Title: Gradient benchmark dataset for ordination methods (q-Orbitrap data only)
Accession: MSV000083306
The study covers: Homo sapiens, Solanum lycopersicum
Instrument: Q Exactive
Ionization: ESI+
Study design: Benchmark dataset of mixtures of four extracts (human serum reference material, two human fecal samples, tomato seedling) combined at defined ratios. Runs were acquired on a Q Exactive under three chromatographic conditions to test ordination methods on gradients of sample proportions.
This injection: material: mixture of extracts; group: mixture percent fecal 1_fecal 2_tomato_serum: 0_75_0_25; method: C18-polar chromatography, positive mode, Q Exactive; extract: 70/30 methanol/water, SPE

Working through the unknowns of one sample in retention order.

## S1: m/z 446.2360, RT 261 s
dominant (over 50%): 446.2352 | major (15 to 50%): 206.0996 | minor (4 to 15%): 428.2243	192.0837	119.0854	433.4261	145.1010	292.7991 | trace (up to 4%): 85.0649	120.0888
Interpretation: Candidate ion formulas, none certain: C25H36NO4S+ 0.54. The first would be C25H35NO4S as [M+H]+. Under C25H36NO4S+: fragment formulas: 428.2243 C25H34NO3S+, 206.0996 C12H16NS+, 192.0837 C11H14NS+, 145.1010 C11H13+, 119.0854 C9H11+, 85.0649 C5H9O+. Precursor loses H2O to 428.2243.

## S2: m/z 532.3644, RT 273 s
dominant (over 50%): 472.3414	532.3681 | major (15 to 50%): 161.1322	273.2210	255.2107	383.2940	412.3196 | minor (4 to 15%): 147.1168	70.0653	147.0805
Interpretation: Candidate ion formulas, none certain: C31H50NO6+ 0.47. By mass alone: 161.1322 C12H17+, 147.1168 C11H15+, 70.0653 C4H8N+.

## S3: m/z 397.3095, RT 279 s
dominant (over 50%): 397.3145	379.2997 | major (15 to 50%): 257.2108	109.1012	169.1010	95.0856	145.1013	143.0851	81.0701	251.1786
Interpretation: Precursor loses H2O to 379.2997. By mass alone: 169.1010 C13H13+, 145.1013 C11H13+, 143.0851 C11H11+, 109.1012 C8H13+, 95.0856 C7H11+, 81.0701 C6H9+.

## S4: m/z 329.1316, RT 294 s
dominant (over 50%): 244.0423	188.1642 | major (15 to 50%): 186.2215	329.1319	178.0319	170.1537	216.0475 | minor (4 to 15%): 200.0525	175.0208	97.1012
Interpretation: By mass alone: 97.1012 C7H13+.

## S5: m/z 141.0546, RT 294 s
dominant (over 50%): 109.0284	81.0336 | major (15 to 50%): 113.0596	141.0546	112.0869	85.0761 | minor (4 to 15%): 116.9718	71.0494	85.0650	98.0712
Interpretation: C7H9O3+; most likely C7H8O3 as [M+H]+. No structure assigned. Estimated probability 0.79.
Peaks:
- 71.0494 C4H7O+ (C3H2O2 lost)
- 81.0336 C5H5O+ (C2H4O2 lost)
- 85.0650 C5H9O+ (C2O2 lost)
- 109.0284 C6H5O2+ (CH4O lost)
- 113.0596 C6H9O2+ (CO lost)
- 141.0546 precursor

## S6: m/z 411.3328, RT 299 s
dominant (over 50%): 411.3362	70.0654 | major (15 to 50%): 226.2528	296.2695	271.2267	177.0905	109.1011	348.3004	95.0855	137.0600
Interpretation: Candidate ion formulas, none certain: C22H43N4O3+ 0.46. By mass alone: 137.0600 C8H9O2+, 109.1011 C8H13+, 95.0855 C7H11+, 70.0654 C4H8N+. Commonly read as 70.0654 (proline immonium), though other structures fit.

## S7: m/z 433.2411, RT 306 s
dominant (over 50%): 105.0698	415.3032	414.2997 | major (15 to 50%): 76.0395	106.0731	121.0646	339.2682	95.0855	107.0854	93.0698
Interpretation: By mass alone: 121.0646 C8H9O+, 107.0854 C8H11+, 105.0698 C8H9+, 95.0855 C7H11+, 93.0698 C7H9+, 76.0395 C2H6NO2+.

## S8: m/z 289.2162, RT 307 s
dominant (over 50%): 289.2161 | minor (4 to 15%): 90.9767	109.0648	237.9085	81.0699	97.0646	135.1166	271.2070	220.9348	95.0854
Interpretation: C19H29O2+; most likely C19H28O2 as [M+H]+. No structure assigned. Likely class: Steroids and steroid derivatives. Estimated probability 0.88.
Peaks:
- 81.0699 C6H9+
- 95.0854 C7H11+ (C12H18O2 lost)
- 97.0646 C6H9O+ (C13H20O lost)
- 109.0648 C7H9O+ (C12H20O lost)
- 135.1166 C10H15+ (C9H14O2 lost)
- 289.2161 precursor
Ranked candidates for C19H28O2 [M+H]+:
- boldenone-m, CC12C=CC(=O)CC1CCC1C2CCC2(C)C(O)CCC12: 24%
- CC12CCC3C(CCC4CC(O)CCC43C)C1=CC(=O)C2: 18%
- CC12CC(=O)C=C1CCC1C2CCC2(C)C1CCC2(C)O: 7%
- Benorterone, CC12CCC(=O)C=C1CC1C2CCC2(C)C1CCC2(C)O: 6%
- something else: 45%
